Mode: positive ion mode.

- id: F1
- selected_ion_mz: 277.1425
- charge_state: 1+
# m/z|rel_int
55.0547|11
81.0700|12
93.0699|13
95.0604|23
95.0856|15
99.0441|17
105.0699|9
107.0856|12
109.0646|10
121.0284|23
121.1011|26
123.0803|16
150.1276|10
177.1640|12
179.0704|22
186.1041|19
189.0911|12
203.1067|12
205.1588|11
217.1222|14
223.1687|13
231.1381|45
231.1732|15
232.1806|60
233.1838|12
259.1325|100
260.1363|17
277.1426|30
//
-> Ion formula probably C16H21O4+. tR 176 s.
Possible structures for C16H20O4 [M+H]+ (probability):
- COc1ccccc1C(=O)CC1CCCCC1C(=O)O: 12%
- none of these: 88%
Fragment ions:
- 55.0547 C4H7+
- 81.0700 C6H9+
- 93.0699 C7H9+
- 95.0856 C7H11+
- 99.0441 C5H7O2+
- 105.0699 C8H9+
- 107.0856 C8H11+
- 109.0646 C7H9O+
- 121.0284 C7H5O2+
- 123.0803 C8H11O+
- 177.1640 C13H21+
- 179.0704 C10H11O3+
- 186.1041 C13H14O+•
- 189.0911 C12H13O2+
- 203.1067 C13H15O2+
- 205.1588 C14H21O+
- 217.1222 C14H17O2+
- 231.1381 C15H19O2+
- 259.1325 C16H19O3+
- 277.1426 C16H21O4+ (precursor)

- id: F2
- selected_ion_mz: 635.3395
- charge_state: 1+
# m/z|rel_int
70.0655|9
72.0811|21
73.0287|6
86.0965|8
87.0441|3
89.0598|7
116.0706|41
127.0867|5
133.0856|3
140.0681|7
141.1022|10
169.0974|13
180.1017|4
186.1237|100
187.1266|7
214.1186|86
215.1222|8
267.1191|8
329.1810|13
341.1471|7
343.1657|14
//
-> Low-mass fragments fit 116.0706 C5H10NO2+, 89.0598 C4H9O2+, 86.0965 C5H12N+, 73.0287 C3H5O2+, 72.0811 C4H10N+, 70.0655 C4H8N+. No formula scored well. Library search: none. tR 178 s.

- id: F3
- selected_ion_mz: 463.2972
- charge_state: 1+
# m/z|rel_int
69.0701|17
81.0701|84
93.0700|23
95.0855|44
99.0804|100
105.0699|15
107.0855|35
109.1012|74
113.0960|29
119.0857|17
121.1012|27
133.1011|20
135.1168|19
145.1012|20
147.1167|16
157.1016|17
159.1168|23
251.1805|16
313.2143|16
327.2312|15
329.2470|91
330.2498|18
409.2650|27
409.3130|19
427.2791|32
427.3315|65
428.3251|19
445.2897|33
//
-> Neutral losses: 3 H2O to 409.2650. Low-mass fragments fit 159.1168 C12H15+, 157.1016 C12H13+, 147.1167 C11H15+, 145.1012 C11H13+, 135.1168 C10H15+, 133.1011 C10H13+, 119.0857 C9H11+, 109.1012 C8H13+, 107.0855 C8H11+, 105.0699 C8H9+, 95.0855 C7H11+, 93.0700 C7H9+, 81.0701 C6H9+, 69.0701 C5H9+. Candidate ion formulas, none certain: C26H43N2O3S+, score 0.13. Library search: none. tR 199 s.

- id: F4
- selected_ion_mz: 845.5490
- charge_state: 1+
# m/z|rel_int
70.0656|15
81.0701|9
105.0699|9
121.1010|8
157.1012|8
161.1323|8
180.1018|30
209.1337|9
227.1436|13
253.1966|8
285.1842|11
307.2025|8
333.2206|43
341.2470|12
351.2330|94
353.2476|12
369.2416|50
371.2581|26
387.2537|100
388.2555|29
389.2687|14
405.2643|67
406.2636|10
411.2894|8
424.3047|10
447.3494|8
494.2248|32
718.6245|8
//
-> Low-mass fragments fit 161.1323 C12H17+, 157.1012 C12H13+, 105.0699 C8H9+, 81.0701 C6H9+, 70.0656 C4H8N+. No formula scored well. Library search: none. tR 208 s.

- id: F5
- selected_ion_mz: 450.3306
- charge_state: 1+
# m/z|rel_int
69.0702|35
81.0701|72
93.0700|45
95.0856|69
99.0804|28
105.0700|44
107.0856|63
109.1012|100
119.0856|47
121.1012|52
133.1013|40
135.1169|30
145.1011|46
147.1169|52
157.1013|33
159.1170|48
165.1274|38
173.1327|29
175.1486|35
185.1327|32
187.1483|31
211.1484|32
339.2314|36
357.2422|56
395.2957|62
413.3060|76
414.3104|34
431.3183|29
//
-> The ion is C27H45O5+. Likely class: Steroids and steroid derivatives. What was isolated is the M+1 isotope of that ion. tR 212 s.

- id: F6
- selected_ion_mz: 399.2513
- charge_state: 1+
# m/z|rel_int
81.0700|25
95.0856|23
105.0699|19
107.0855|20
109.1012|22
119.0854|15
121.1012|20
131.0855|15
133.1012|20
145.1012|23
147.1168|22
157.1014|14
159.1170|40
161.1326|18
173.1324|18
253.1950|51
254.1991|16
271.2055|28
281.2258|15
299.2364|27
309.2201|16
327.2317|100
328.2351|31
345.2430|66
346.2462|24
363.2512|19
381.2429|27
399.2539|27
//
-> Ion formula probably C25H35O4+. tR 213 s.
Fragment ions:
- 81.0700 C6H9+
- 95.0856 C7H11+
- 105.0699 C8H9+
- 107.0855 C8H11+
- 109.1012 C8H13+
- 119.0854 C9H11+
- 131.0855 C10H11+
- 133.1012 C10H13+
- 145.1012 C11H13+
- 147.1168 C11H15+
- 157.1014 C12H13+
- 159.1170 C12H15+
- 161.1326 C12H17+
- 173.1324 C13H17+
- 253.1950 C19H25+
- 271.2055 C19H27O+
- 281.2258 C21H29+
- 299.2364 C21H31O+
- 309.2201 C22H29O+
- 327.2317 C22H31O2+
- 345.2430 C22H33O3+
- 381.2429 C25H33O3+
- 399.2539 C25H35O4+ (precursor)

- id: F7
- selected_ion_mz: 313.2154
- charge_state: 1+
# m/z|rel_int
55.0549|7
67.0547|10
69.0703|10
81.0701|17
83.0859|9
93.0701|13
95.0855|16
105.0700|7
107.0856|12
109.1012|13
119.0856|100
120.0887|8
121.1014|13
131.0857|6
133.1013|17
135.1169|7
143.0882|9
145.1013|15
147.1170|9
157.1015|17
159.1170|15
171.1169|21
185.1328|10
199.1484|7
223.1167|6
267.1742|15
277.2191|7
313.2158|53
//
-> Ion formula probably C21H29O2+. May be an in-source fragment. tR 223 s.
Fragment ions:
- 55.0549 C4H7+
- 67.0547 C5H7+
- 69.0703 C5H9+
- 81.0701 C6H9+
- 83.0859 C6H11+
- 93.0701 C7H9+
- 95.0855 C7H11+
- 105.0700 C8H9+
- 107.0856 C8H11+
- 109.1012 C8H13+
- 119.0856 C9H11+
- 131.0857 C10H11+
- 133.1013 C10H13+
- 135.1169 C10H15+
- 145.1013 C11H13+
- 147.1170 C11H15+
- 157.1015 C12H13+
- 159.1170 C12H15+
- 171.1169 C13H15+
- 185.1328 C14H17+
- 199.1484 C15H19+
- 267.1742 C19H23O+
- 313.2158 C21H29O2+ (precursor)

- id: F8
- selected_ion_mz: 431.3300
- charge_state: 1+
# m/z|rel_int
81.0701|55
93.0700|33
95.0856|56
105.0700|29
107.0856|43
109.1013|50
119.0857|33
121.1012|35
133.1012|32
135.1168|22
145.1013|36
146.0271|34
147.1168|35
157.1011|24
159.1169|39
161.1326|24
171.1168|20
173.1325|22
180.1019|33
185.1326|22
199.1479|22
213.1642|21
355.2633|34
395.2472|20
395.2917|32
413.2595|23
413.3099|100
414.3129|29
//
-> Low-mass fragments fit 173.1325 C13H17+, 171.1168 C13H15+, 161.1326 C12H17+, 159.1169 C12H15+, 157.1011 C12H13+, 147.1168 C11H15+, 145.1013 C11H13+, 135.1168 C10H15+, 133.1012 C10H13+, 119.0857 C9H11+, 109.1013 C8H13+, 107.0856 C8H11+, 105.0700 C8H9+, 95.0856 C7H11+, 93.0700 C7H9+, 81.0701 C6H9+. No formula scored well. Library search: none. tR 223 s.

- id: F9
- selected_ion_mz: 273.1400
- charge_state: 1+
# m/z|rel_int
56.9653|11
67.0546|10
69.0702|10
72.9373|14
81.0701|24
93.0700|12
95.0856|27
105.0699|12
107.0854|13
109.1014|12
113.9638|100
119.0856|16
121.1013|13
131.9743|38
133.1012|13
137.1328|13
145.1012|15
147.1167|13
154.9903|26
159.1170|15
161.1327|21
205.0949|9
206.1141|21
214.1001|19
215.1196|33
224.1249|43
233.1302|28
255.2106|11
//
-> Low-mass fragments fit 161.1327 C12H17+, 159.1170 C12H15+, 147.1167 C11H15+, 145.1012 C11H13+, 133.1012 C10H13+, 119.0856 C9H11+, 109.1014 C8H13+, 107.0854 C8H11+, 105.0699 C8H9+, 95.0856 C7H11+, 93.0700 C7H9+, 81.0701 C6H9+, 69.0702 C5H9+, 67.0546 C5H7+. No formula scored well. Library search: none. tR 234 s.

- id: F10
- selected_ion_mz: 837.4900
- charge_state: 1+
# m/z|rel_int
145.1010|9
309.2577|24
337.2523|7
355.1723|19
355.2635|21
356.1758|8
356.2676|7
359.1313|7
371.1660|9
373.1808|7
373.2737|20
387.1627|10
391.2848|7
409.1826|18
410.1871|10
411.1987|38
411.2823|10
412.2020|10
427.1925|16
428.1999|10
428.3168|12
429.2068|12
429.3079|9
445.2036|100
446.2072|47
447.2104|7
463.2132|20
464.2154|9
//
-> Low-mass fragments fit 145.1010 C11H13+. No formula scored well. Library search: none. tR 282 s.

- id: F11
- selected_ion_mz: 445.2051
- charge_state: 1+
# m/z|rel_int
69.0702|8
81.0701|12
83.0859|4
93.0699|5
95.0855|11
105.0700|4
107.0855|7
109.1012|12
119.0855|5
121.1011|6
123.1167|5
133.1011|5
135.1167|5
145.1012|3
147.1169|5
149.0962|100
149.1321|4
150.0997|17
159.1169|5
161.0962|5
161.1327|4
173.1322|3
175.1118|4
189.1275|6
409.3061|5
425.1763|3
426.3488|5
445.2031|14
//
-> Low-mass fragments fit 159.1169 C12H15+, 123.1167 C9H15+, 109.1012 C8H13+, 107.0855 C8H11+, 95.0855 C7H11+, 93.0699 C7H9+, 81.0701 C6H9+, 69.0702 C5H9+. Candidate ion formulas, none certain: C21H33O10+, score 0.23. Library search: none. tR 300 s.

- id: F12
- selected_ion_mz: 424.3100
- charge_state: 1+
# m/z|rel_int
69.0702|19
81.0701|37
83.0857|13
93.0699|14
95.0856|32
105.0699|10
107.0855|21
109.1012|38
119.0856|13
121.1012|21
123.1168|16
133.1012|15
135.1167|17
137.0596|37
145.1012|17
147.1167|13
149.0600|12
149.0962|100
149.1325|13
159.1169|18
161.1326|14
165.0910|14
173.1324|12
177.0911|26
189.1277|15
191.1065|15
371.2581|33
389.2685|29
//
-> Low-mass fragments fit 173.1324 C13H17+, 161.1326 C12H17+, 159.1169 C12H15+, 149.1325 C11H17+, 147.1167 C11H15+, 145.1012 C11H13+, 135.1167 C10H15+, 133.1012 C10H13+, 123.1168 C9H15+, 119.0856 C9H11+, 109.1012 C8H13+, 107.0855 C8H11+, 105.0699 C8H9+, 95.0856 C7H11+, 93.0699 C7H9+, 83.0857 C6H11+, 81.0701 C6H9+, 69.0702 C5H9+. No formula scored well. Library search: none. tR 304 s.

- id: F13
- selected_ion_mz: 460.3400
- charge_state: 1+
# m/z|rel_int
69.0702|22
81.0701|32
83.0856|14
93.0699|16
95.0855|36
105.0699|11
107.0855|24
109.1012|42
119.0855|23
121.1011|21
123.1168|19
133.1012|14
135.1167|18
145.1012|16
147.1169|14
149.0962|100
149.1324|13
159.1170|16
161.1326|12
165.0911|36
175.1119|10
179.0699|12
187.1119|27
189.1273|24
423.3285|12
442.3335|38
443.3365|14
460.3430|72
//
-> The ion is C28H46NO4+. A better scan would help confirm this. tR 305 s.
Fragment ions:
- 69.0702 C5H9+
- 81.0701 C6H9+
- 83.0856 C6H11+
- 93.0699 C7H9+
- 95.0855 C7H11+
- 105.0699 C8H9+
- 107.0855 C8H11+
- 109.1012 C8H13+
- 119.0855 C9H11+
- 123.1168 C9H15+
- 133.1012 C10H13+
- 135.1167 C10H15+
- 145.1012 C11H13+
- 147.1169 C11H15+
- 149.0962 C10H13O+
- 149.1324 C11H17+
- 159.1170 C12H15+
- 161.1326 C12H17+
- 165.0911 C10H13O2+
- 175.1119 C12H15O+
- 179.0699 C10H11O3+
- 187.1119 C13H15O+
- 189.1273 C13H17O+
- 442.3335 C28H44NO3+
- 460.3430 C28H46NO4+ (precursor)

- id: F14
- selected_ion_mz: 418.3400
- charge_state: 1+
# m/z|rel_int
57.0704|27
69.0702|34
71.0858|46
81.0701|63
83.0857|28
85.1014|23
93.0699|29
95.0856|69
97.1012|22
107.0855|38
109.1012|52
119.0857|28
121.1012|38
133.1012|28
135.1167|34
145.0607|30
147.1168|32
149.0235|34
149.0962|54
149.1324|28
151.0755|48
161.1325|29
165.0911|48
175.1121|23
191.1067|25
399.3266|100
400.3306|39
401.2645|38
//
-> Ion formula probably C27H45O3+. What was isolated is the M+1 isotope of that ion. tR 306 s.

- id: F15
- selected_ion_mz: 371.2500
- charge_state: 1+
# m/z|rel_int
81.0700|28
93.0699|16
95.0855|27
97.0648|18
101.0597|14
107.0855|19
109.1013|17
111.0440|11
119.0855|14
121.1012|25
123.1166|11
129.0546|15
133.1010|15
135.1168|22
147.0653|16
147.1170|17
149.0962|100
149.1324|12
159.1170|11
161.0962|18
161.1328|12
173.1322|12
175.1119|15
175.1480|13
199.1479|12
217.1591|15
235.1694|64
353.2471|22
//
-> Low-mass fragments fit 173.1322 C13H17+, 161.1328 C12H17+, 159.1170 C12H15+, 149.1324 C11H17+, 147.1170 C11H15+, 135.1168 C10H15+, 133.1010 C10H13+, 123.1166 C9H15+, 119.0855 C9H11+, 109.1013 C8H13+, 107.0855 C8H11+, 95.0855 C7H11+, 93.0699 C7H9+, 81.0700 C6H9+. No formula scored well. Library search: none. tR 310 s.

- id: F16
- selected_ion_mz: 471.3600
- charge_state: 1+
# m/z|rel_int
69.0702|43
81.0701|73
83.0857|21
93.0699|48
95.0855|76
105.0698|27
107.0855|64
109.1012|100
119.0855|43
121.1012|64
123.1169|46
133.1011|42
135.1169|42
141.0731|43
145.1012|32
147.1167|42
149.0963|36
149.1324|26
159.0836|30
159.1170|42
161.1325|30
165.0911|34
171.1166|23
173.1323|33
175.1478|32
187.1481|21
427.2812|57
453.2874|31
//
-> Low-mass fragments fit 173.1323 C13H17+, 171.1166 C13H15+, 161.1325 C12H17+, 159.1170 C12H15+, 149.1324 C11H17+, 147.1167 C11H15+, 145.1012 C11H13+, 135.1169 C10H15+, 133.1011 C10H13+, 123.1169 C9H15+, 119.0855 C9H11+, 109.1012 C8H13+, 107.0855 C8H11+, 105.0698 C8H9+, 95.0855 C7H11+, 93.0699 C7H9+, 83.0857 C6H11+, 81.0701 C6H9+, 69.0702 C5H9+. Candidate ion formulas, none certain: C26H51N2O3S+, score 0.14; C27H52O4P+, score 0.13. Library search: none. tR 311 s.

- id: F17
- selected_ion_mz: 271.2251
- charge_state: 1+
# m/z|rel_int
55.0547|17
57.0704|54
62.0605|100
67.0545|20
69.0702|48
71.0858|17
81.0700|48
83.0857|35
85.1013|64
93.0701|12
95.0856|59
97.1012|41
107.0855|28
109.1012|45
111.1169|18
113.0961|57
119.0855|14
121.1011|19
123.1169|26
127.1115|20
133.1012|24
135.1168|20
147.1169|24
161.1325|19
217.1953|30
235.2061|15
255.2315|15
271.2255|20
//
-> Likely formula C16H30O3 ([M+H]+, ion C16H31O3+). Likely class: Fatty Acyls. tR 314 s.
Possible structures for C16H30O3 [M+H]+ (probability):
- 10-keto palmitic acid, CCCCCCC(=O)CCCCCCCCC(=O)O: 30%
- none of these: 70%
Fragment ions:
- 55.0547 C4H7+
- 57.0704 C4H9+
- 67.0545 C5H7+
- 69.0702 C5H9+
- 71.0858 C5H11+
- 81.0700 C6H9+
- 83.0857 C6H11+
- 85.1013 C6H13+
- 93.0701 C7H9+
- 95.0856 C7H11+
- 97.1012 C7H13+
- 107.0855 C8H11+
- 109.1012 C8H13+
- 111.1169 C8H15+
- 113.0961 C7H13O+
- 119.0855 C9H11+
- 123.1169 C9H15+
- 127.1115 C8H15O+
- 133.1012 C10H13+
- 135.1168 C10H15+
- 147.1169 C11H15+
- 217.1953 C16H25+
- 235.2061 C16H27O+
- 271.2255 C16H31O3+ (precursor)

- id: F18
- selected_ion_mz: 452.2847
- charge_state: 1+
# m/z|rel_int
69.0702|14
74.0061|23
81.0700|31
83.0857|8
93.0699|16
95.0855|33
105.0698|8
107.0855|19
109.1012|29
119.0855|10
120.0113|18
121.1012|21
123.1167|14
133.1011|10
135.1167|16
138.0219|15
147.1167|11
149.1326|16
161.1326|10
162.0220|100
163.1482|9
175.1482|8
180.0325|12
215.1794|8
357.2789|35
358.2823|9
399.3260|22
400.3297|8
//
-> Likely formula C25H41NO4S ([M+H]+, ion C25H42NO4S+). tR 319 s.
Possible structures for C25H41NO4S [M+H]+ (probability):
- CC(=O)NC(CS(=O)CC=C(C)CCC=C(C)CCC=C(C)CCC=C(C)C)C(=O)O: 52%
- none of these: 48%
Fragment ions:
- 69.0702 C5H9+
- 74.0061 C2H4NS+
- 81.0700 C6H9+
- 83.0857 C6H11+
- 93.0699 C7H9+
- 95.0855 C7H11+
- 105.0698 C8H9+
- 107.0855 C8H11+
- 109.1012 C8H13+
- 119.0855 C9H11+
- 120.0113 C3H6NO2S+
- 123.1167 C9H15+
- 133.1011 C10H13+
- 135.1167 C10H15+
- 138.0219 C3H8NO3S+
- 147.1167 C11H15+
- 149.1326 C11H17+
- 161.1326 C12H17+
- 162.0220 C5H8NO3S+
- 163.1482 C12H19+
- 175.1482 C13H19+
- 180.0325 C5H10NO4S+
- 215.1794 C16H23+
- 357.2789 C24H37O2+

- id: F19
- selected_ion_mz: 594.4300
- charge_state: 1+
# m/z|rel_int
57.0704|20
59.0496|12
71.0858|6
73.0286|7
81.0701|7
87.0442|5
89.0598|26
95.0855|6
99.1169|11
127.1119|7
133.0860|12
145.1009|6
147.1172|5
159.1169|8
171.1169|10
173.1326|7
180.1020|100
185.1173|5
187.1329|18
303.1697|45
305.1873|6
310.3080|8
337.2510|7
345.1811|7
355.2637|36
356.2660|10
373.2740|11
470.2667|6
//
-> Low-mass fragments fit 173.1326 C13H17+, 171.1169 C13H15+, 159.1169 C12H15+, 147.1172 C11H15+, 145.1009 C11H13+, 99.1169 C7H15+, 95.0855 C7H11+, 89.0598 C4H9O2+, 87.0442 C4H7O2+, 81.0701 C6H9+, 73.0286 C3H5O2+, 71.0858 C5H11+, 59.0496 C3H7O+, 57.0704 C4H9+. Possible markers: 89.0598 (polyethylene glycol unit). No formula scored well. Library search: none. tR 325 s.

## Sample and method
Organism or sample type: Rattus norvegicus
MS platform: Q Exactive
Study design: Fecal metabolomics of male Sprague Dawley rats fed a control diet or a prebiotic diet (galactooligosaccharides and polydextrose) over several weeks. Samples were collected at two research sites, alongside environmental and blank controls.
Sample: material: feces
Project: ONR RatStudy
